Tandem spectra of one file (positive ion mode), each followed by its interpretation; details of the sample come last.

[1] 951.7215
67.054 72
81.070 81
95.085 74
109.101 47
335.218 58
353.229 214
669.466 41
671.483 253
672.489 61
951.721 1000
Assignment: Tentative composition C57H100NaO9+. RT = 8.7 min.
Annotated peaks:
- m/z 951.721 precursor
- m/z 672.489 C39H69NaO7+•
- m/z 671.483 C39H68NaO7+
- m/z 353.229 C18H34NaO5+
- m/z 335.218 C18H32NaO4+
- m/z 109.101 C8H13+
- m/z 95.085 C7H11+
- m/z 81.070 C6H9+
- m/z 67.054 C5H7+

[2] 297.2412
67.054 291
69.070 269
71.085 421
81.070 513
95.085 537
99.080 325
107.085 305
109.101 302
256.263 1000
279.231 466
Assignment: The ion is C18H33O3+. Estimated probability 1.00. RT = 8.7 min.
Annotated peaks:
- m/z 279.231 C18H31O2+ (H2O lost)
- m/z 109.101 C8H13+ (C10H20O3 lost)
- m/z 107.085 C8H11+ (C10H22O3 lost)
- m/z 99.080 C6H11O+ (C12H22O2 lost)
- m/z 95.085 C7H11+
- m/z 81.070 C6H9+
- m/z 71.085 C5H11+
- m/z 69.070 C5H9+
- m/z 67.054 C5H7+

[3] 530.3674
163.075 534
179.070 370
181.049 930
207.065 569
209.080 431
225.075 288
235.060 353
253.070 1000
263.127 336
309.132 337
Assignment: Likely formula C28H48O8 ([M+NH4]+, ion C28H52NO8+). Estimated probability 0.87. RT = 8.7 min.
Annotated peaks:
- m/z 263.127 C15H19O4+
- m/z 253.070 C12H13O6+
- m/z 235.060 C12H11O5+
- m/z 225.075 C11H13O5+
- m/z 209.080 C11H13O4+
- m/z 207.065 C11H11O4+
- m/z 181.049 C9H9O4+
- m/z 179.070 C10H11O3+
- m/z 163.075 C10H11O2+

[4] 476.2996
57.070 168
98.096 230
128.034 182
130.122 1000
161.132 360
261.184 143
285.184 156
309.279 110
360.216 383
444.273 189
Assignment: Likely formula C27H41NO6 ([M+H]+, ion C27H42NO6+). Estimated probability 0.82. RT = 8.7 min.
Annotated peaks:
- m/z 444.273 C26H38NO5+ (CH4O lost)
- m/z 360.216 C21H30NO4+ (C6H12O2 lost)
- m/z 309.279 C20H37O2+ (C7H5NO4 lost)
- m/z 285.184 C19H25O2+ (C8H17NO4 lost)
- m/z 261.184 C17H25O2+
- m/z 161.132 C12H17+
- m/z 130.122 C7H16NO+
- m/z 128.034 C5H6NO3+
- m/z 98.096 C6H12N+
- m/z 57.070 C4H9+

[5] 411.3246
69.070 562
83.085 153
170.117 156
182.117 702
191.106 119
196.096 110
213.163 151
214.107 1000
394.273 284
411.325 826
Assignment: The ion is C28H43O2+. This scan alone may not settle the call. Some main peaks are unassigned, so the spectrum may be mixed. RT = 8.7 min

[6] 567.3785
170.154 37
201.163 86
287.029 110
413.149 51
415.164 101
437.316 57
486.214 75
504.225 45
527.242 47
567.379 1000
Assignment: Tentative composition C34H51N2O5+. This scan alone may not settle the call. RT = 8.7 min

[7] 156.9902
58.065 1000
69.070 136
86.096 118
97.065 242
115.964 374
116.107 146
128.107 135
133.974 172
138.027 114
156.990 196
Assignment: No confident match or formula. RT = 8.8 min

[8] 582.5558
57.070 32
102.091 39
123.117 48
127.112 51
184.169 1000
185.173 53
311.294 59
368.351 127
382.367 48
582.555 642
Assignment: Tentative composition C35H72N3O3+. This scan alone may not settle the call. Estimated probability 0.71. RT = 8.8 min.
Annotated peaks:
- m/z 582.555 precursor
- m/z 382.367 C24H48NO2+
- m/z 368.351 C23H46NO2+
- m/z 311.294 C20H39O2+
- m/z 184.169 C11H22NO+
- m/z 127.112 C8H15O+
- m/z 123.117 C9H15+

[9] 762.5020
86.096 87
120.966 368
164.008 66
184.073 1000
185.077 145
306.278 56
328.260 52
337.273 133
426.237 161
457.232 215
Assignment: Tentative composition C41H74NNaO8P+. This scan alone may not settle the call. Estimated probability 0.77. RT = 8.9 min.
Annotated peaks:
- m/z 457.232 C21H39NaO7P+
- m/z 426.237 C20H38NNaO5P+
- m/z 337.273 C21H37O3+
- m/z 328.260 C20H35NNaO+
- m/z 306.278 C20H36NO+
- m/z 164.008 C2H8NNaO4P+
- m/z 86.096 C5H12N+

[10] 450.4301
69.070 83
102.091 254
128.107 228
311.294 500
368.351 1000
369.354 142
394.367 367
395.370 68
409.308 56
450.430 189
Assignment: Tentative composition C29H56NO2+. This scan alone may not settle the call. Estimated probability 0.88. RT = 8.9 min.
Annotated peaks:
- m/z 450.430 precursor
- m/z 394.367 C25H48NO2+ (C4H8 lost)
- m/z 368.351 C23H46NO2+ (C6H10 lost)
- m/z 311.294 C20H39O2+ (C9H17N lost)
- m/z 128.107 C7H14NO+
- m/z 102.091 C5H12NO+
- m/z 69.070 C5H9+

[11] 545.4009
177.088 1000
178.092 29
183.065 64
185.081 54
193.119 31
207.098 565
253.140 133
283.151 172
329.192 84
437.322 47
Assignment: Tentative composition C28H58NaO8+. Another ion of the same compound would help confirm this. Estimated probability 0.66. RT = 8.9 min.
Annotated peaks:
- m/z 329.192 C15H30NaO6+
- m/z 185.081 C9H13O4+
- m/z 183.065 C9H11O4+

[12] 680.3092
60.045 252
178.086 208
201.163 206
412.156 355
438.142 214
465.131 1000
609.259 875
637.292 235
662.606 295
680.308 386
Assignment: Small ions: 60.045 C2H6NO+. RT = 8.9 min

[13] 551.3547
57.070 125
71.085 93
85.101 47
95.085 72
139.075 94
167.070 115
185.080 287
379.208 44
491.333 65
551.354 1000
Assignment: Likely formula C29H52O8 ([M+Na]+, ion C29H52NaO8+). Estimated probability 0.83. RT = 9.0 min.
Annotated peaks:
- m/z 551.354 precursor
- m/z 491.333 C27H48NaO6+ (C2H4O2 lost)
- m/z 379.208 C19H32NaO6+ (C10H20O2 lost)
- m/z 185.080 C9H13O4+
- m/z 167.070 C9H11O3+
- m/z 139.075 C8H11O2+
- m/z 95.085 C7H11+
- m/z 85.101 C6H13+
- m/z 71.085 C5H11+
- m/z 57.070 C4H9+

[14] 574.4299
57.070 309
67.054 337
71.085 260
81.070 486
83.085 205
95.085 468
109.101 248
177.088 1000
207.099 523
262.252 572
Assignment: Tentative composition C31H60NO8+. The call may need more than this one scan. Estimated probability 0.55. RT = 9.0 min.
Annotated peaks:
- m/z 262.252 C18H32N+
- m/z 109.101 C8H13+
- m/z 95.085 C7H11+
- m/z 83.085 C6H11+
- m/z 81.070 C6H9+
- m/z 71.085 C5H11+
- m/z 67.054 C5H7+
- m/z 57.070 C4H9+

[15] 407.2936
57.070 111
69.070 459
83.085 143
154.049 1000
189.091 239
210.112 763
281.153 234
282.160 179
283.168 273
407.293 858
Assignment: Likely formula C28H38O2 ([M+H]+, ion C28H39O2+). RT = 9.0 min

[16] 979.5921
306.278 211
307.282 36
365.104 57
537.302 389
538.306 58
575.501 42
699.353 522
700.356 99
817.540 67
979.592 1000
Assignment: Losses from the precursor: C6H10O5 to 817.540. RT = 9.0 min

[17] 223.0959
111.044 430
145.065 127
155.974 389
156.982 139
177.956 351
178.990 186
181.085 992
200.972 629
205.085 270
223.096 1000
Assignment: Likely formula C12H14O4 ([M+H]+, ion C12H15O4+). Estimated probability 0.82. RT = 9.0 min.
Annotated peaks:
- m/z 223.096 precursor
- m/z 205.085 C12H13O3+ (H2O lost)
- m/z 181.085 C10H13O3+ (C2H2O lost)
- m/z 145.065 C10H9O+ (C2H6O3 lost)
- m/z 111.044 C6H7O2+ (C6H8O2 lost)

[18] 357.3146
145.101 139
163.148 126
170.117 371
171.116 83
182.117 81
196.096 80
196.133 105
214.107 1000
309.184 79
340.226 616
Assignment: The ion is C25H41O+. This scan alone may not settle the call. Some main peaks are unassigned, so the spectrum may be mixed. RT = 9.0 min

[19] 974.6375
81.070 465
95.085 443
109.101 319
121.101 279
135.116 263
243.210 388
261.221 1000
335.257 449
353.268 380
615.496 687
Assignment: Small ions: 135.116 C10H15+, 121.101 C9H13+, 109.101 C8H13+, 95.085 C7H11+, 81.070 C6H9+. RT = 9.0 min

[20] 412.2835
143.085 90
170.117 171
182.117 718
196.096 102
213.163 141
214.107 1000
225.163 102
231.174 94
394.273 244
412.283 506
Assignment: The ion is C26H38NO3+. Class: Prenol lipids. Estimated probability 0.99. RT = 9.0 min.
Annotated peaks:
- m/z 412.283 precursor
- m/z 394.273 C26H36NO2+ (H2O lost)
- m/z 231.174 C16H23O+ (C10H15NO2 lost)
- m/z 225.163 C17H21+ (C9H17NO3 lost)
- m/z 213.163 C16H21+ (C10H17NO3 lost)
- m/z 196.096 C10H14NO3+
- m/z 182.117 C10H16NO2+
- m/z 170.117 C9H16NO2+
- m/z 143.085 C11H11+

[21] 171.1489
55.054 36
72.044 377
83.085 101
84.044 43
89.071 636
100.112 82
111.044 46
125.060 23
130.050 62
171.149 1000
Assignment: [M+H]+ of C9H18N2O; best candidate, uncertain: 3-Cyclohexyl-1,1-dimethylurea, CN(C)C(=O)NC1CCCCC1. Estimated probability 0.64. RT = 9.0 min.
Annotated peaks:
- m/z 171.149 precursor
- m/z 100.112 C6H14N+ (C3H5NO lost)
- m/z 89.071 C3H9N2O+ (C6H10 lost)
- m/z 84.044 C4H6NO+ (C5H13N lost)
- m/z 83.085 C6H11+ (C3H8N2O lost)
- m/z 72.044 C3H6NO+ (C6H13N lost)
- m/z 55.054 C4H7+ (C5H12N2O lost)
Candidates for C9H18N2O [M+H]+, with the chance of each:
- 64% 3-Cyclohexyl-1,1-dimethylurea, CN(C)C(=O)NC1CCCCC1
- 36% not listed

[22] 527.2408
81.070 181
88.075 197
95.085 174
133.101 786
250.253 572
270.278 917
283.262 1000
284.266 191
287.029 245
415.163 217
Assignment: Small ions: 133.101 C10H13+, 95.085 C7H11+, 88.075 C4H10NO+, 81.070 C6H9+. Candidate ion formulas, none certain: C25H39N2O8S+ (84% of fragment height). RT = 9.0 min

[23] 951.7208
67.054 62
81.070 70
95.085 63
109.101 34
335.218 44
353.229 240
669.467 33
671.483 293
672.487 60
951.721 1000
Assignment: Tentative composition C57H100NaO9+. RT = 9.0 min.
Annotated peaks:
- m/z 951.721 precursor
- m/z 671.483 C39H68NaO7+
- m/z 669.467 C39H66NaO7+
- m/z 353.229 C18H34NaO5+
- m/z 335.218 C18H32NaO4+
- m/z 109.101 C8H13+
- m/z 95.085 C7H11+
- m/z 81.070 C6H9+
- m/z 67.054 C5H7+

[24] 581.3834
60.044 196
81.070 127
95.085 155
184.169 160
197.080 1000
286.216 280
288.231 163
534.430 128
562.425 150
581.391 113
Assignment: Tentative composition C36H53O6+. Another ion of the same compound would help confirm this. RT = 9.0 min

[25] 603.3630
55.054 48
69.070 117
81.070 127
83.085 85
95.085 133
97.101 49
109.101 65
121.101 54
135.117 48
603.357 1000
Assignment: Small ions: 135.117 C10H15+, 121.101 C9H13+, 109.101 C8H13+, 97.101 C7H13+, 95.085 C7H11+, 83.085 C6H11+, 81.070 C6H9+, 69.070 C5H9+, 55.054 C4H7+. Candidate ion formulas, none certain: C33H51N2O8+ (89% of fragment height). RT = 9.0 min

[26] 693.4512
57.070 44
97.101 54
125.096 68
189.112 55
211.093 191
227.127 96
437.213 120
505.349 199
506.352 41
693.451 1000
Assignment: Tentative composition C37H66NaO10+. RT = 9.1 min.
Annotated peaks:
- m/z 693.451 precursor
- m/z 505.349 C28H50NaO6+ (C9H16O4 lost)
- m/z 437.213 C21H34NaO8+
- m/z 227.127 C12H19O4+
- m/z 211.093 C9H16NaO4+
- m/z 189.112 C9H17O4+
- m/z 125.096 C8H13O+
- m/z 97.101 C7H13+
- m/z 57.070 C4H9+

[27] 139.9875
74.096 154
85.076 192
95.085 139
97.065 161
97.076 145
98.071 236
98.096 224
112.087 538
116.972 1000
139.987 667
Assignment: Unassigned. RT = 9.1 min

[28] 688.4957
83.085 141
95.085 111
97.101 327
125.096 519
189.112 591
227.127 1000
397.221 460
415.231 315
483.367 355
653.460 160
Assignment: Tentative composition C37H70NO10+. RT = 9.1 min.
Annotated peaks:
- m/z 653.460 C37H65O9+ (H2O + NH3 lost)
- m/z 483.367 C28H51O6+
- m/z 415.231 C21H35O8+
- m/z 227.127 C12H19O4+
- m/z 189.112 C9H17O4+
- m/z 125.096 C8H13O+
- m/z 97.101 C7H13+
- m/z 95.085 C7H11+
- m/z 83.085 C6H11+

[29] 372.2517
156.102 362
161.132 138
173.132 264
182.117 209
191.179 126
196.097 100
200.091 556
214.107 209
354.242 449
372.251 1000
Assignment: Losses from the precursor: H2O to 354.242. Small ions: 173.132 C13H17+, 161.132 C12H17+, 156.102 C8H14NO2+. RT = 9.1 min

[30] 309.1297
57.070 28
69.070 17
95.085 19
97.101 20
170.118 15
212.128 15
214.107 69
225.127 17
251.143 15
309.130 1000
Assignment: Tentative composition C14H22NaO6+. This scan alone may not settle the call. RT = 9.1 min

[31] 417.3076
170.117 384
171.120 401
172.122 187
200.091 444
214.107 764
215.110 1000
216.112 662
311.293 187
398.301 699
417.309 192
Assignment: Small ions: 170.117 C9H16NO2+. RT = 9.1 min

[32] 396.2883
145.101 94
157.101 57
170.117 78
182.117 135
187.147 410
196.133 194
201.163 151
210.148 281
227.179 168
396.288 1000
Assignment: Candidate ion formulas, none certain: C26H38NO2+ (94% of fragment height). Under C26H38NO2+: fragment formulas: 227.179 C17H23+, 210.148 C12H20NO2+, 201.163 C15H21+, 196.133 C11H18NO2+, 187.147 C14H19+, 182.117 C10H16NO2+, 170.117 C9H16NO2+, 157.101 C12H13+, 145.101 C11H13+. RT = 9.1 min

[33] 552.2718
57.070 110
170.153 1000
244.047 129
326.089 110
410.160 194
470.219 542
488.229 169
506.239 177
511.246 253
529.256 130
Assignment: Small ions: 170.153 C10H20NO+, 57.070 C4H9+. RT = 9.1 min

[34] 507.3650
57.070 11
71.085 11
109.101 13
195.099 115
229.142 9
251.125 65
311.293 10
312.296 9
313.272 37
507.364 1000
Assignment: Tentative composition C28H52NaO6+. RT = 9.1 min.
Annotated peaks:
- m/z 507.364 precursor
- m/z 313.272 C19H37O3+ (C9H15NaO3 lost)
- m/z 311.293 C20H39O2+ (C8H13NaO4 lost)
- m/z 251.125 C12H20NaO4+
- m/z 229.142 C12H21O4+
- m/z 195.099 C9H16NaO3+
- m/z 109.101 C8H13+
- m/z 71.085 C5H11+
- m/z 57.070 C4H9+

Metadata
Species: Alternaria
Instrument: Q Exactive
Preparation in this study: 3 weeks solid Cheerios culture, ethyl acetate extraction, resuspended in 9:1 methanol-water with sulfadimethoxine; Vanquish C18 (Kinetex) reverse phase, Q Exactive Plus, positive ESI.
Material: fungal culture extract
Method: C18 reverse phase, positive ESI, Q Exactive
Extract: ethyl acetate
Time: 3 weeks
Dataset: Chemical and Genetic Fungal Diversity
Tags: LCMS, ALTERNARIA
